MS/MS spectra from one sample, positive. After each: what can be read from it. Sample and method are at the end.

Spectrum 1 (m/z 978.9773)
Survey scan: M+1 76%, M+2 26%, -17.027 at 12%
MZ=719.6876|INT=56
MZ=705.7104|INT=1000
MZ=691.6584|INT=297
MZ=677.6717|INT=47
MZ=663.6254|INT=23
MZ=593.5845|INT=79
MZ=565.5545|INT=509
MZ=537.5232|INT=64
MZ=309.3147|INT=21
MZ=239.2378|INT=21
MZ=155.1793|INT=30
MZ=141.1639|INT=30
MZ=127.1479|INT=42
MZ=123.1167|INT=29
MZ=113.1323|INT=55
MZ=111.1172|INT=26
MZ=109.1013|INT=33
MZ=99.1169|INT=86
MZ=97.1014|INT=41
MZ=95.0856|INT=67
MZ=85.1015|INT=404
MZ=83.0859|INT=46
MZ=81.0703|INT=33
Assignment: Best ion formula, uncertain: C63H128NO5+. Eluted at 19.1 min. CE 25.
Peak assignments: m/z 83.0859 C6H11+; m/z 85.1015 C6H13+; m/z 95.0856 C7H11+; m/z 97.1014 C7H13+; m/z 99.1169 C7H15+; m/z 113.1323 C8H17+; m/z 127.1479 C9H19+; m/z 565.5545 C37H73O3+; m/z 705.7104 C47H93O3+

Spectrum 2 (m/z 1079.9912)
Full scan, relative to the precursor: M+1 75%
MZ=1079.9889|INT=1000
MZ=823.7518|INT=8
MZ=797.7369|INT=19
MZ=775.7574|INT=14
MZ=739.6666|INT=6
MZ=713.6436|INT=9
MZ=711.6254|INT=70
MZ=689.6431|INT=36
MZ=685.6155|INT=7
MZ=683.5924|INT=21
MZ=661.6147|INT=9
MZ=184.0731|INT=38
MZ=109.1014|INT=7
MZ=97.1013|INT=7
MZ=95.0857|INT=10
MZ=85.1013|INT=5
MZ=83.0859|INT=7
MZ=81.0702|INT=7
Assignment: Small ions: 109.1014 C8H13+, 97.1013 C7H13+, 95.0857 C7H11+, 85.1013 C6H13+, 83.0859 C6H11+, 81.0702 C6H9+. Eluted at 19.2 min. CE 25.

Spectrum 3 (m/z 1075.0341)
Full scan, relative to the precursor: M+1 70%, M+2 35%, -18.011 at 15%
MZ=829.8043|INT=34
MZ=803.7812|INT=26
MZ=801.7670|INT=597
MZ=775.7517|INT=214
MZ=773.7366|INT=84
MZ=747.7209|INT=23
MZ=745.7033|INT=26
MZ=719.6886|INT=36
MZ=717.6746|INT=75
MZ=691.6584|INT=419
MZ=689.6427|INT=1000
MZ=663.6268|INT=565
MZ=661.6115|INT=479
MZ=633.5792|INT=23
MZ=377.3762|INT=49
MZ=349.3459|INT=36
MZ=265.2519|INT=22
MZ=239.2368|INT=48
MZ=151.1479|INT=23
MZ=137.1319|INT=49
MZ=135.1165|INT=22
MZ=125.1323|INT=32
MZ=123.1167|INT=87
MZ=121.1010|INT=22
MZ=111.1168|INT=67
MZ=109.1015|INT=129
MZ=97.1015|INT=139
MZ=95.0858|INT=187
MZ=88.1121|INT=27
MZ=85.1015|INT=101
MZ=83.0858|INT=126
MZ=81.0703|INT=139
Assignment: C69H136NO6+; most likely C69H132O6 as [M+NH4]+. No structure assigned. Likely class: Glycerolipids. (p = 0.86). Eluted at 19.1 min. CE 25.
Peak assignments: m/z 81.0703 C6H9+; m/z 83.0858 C6H11+; m/z 85.1015 C6H13+; m/z 95.0858 C7H11+; m/z 97.1015 C7H13+; m/z 109.1015 C8H13+; m/z 111.1168 C8H15+; m/z 123.1167 C9H15+; m/z 137.1319 C10H17+; m/z 239.2368 C16H31O+; m/z 661.6115 C43H81O4+; m/z 689.6427 C45H85O4+; m/z 691.6584 C45H87O4+; m/z 717.6746 C47H89O4+; m/z 773.7366 C51H97O4+

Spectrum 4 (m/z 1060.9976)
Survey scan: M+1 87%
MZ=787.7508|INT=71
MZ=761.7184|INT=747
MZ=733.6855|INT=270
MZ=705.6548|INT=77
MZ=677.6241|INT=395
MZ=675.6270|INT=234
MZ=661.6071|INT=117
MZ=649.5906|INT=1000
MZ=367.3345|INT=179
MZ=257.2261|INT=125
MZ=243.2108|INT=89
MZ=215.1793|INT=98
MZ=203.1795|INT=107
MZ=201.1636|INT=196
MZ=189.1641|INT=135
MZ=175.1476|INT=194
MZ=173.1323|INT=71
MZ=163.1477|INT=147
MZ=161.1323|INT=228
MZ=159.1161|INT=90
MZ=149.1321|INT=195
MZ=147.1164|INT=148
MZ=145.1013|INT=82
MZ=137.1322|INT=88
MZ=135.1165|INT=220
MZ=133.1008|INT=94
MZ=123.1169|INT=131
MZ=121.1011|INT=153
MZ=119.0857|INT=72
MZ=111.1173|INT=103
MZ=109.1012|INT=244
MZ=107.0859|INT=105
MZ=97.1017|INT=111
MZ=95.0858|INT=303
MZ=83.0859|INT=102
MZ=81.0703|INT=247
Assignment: Small ions: 173.1323 C13H17+, 163.1477 C12H19+, 161.1323 C12H17+, 149.1321 C11H17+, 145.1013 C11H13+, 137.1322 C10H17+, 135.1165 C10H15+, 133.1008 C10H13+, 123.1169 C9H15+, 121.1011 C9H13+, 119.0857 C9H11+, 111.1173 C8H15+, 109.1012 C8H13+, 107.0859 C8H11+, 97.1017 C7H13+, 95.0858 C7H11+, 83.0859 C6H11+, 81.0703 C6H9+. Eluted at 19.1 min. CE 25.

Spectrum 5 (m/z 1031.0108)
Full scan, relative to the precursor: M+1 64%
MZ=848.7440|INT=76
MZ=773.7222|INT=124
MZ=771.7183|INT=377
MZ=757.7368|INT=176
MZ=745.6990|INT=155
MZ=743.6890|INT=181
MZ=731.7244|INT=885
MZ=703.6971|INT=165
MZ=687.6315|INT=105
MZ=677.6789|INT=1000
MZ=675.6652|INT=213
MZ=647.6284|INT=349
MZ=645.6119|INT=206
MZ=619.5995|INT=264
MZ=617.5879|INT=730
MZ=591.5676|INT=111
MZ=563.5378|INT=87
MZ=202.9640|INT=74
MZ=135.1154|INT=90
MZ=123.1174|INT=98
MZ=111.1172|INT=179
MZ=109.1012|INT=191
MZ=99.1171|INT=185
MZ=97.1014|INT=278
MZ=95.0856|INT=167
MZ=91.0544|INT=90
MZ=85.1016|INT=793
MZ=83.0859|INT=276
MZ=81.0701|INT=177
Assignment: Best ion formula, uncertain: C67H132NO5+. (p = 0.69). Eluted at 19.1 min. CE 25.
Peak assignments: m/z 81.0701 C6H9+; m/z 83.0859 C6H11+; m/z 85.1016 C6H13+; m/z 91.0544 C7H7+; m/z 95.0856 C7H11+; m/z 97.1014 C7H13+; m/z 99.1171 C7H15+; m/z 109.1012 C8H13+; m/z 111.1172 C8H15+; m/z 123.1174 C9H15+; m/z 617.5879 C41H77O3+; m/z 675.6652 C45H87O3+; m/z 677.6789 C45H89O3+; m/z 703.6971 C47H91O3+

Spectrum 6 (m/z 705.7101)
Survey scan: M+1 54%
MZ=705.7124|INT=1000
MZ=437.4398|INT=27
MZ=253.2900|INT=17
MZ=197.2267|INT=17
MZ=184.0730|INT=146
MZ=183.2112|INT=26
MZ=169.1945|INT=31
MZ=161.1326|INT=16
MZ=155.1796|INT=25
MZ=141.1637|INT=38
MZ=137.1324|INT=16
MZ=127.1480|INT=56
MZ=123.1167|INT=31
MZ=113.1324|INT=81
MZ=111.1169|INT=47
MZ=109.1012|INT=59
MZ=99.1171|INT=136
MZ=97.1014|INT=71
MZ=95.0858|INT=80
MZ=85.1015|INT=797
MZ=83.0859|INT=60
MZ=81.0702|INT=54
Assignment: Tentative formulas, best first: C47H93O3+ 0.89. If right, neutral C47H92O3, [M+H]+. If C47H93O3+: fragment formulas: 141.1637 C10H21+, 127.1480 C9H19+, 113.1324 C8H17+, 111.1169 C8H15+, 109.1012 C8H13+, 99.1171 C7H15+, 97.1014 C7H13+, 95.0858 C7H11+, 85.1015 C6H13+, 83.0859 C6H11+, 81.0702 C6H9+. Eluted at 19.1 min. CE 25.

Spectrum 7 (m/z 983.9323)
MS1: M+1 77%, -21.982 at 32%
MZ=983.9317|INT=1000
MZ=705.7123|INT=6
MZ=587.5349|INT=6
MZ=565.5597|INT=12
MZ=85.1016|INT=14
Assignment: Best ion formula, uncertain: C63H124NaO5+. Eluted at 19.2 min. CE 25.
Peak assignments: m/z 85.1016 C6H13+; m/z 705.7123 C47H93O3+; m/z 983.9317 C63H124NaO5+ precursor

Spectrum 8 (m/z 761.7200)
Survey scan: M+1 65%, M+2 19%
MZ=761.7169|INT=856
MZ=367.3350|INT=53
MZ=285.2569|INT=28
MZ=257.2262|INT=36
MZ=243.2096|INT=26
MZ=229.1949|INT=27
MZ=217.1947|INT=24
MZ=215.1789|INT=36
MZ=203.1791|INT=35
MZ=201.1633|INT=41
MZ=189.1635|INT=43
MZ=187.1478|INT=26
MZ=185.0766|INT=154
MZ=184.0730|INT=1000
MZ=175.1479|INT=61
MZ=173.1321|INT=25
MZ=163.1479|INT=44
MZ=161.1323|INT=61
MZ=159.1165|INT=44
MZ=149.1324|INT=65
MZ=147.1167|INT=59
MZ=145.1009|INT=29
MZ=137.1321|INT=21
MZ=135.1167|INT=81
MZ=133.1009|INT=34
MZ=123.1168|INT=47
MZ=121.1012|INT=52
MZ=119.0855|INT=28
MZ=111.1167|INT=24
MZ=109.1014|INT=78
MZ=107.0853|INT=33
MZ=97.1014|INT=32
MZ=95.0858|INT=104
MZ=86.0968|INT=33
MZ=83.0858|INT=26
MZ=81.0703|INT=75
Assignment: Small ions: 161.1323 C12H17+, 149.1324 C11H17+, 147.1167 C11H15+, 135.1167 C10H15+, 121.1012 C9H13+, 109.1014 C8H13+, 95.0858 C7H11+, 81.0703 C6H9+. Eluted at 19.1 min. CE 25.

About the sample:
Sample origin: Homo sapiens
Acquired on: ABI Sciex 6600 TripleTOF
Strain: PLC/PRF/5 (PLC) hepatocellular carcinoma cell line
Material: Cultured cells
Genotype: circLARP2 knockout
Run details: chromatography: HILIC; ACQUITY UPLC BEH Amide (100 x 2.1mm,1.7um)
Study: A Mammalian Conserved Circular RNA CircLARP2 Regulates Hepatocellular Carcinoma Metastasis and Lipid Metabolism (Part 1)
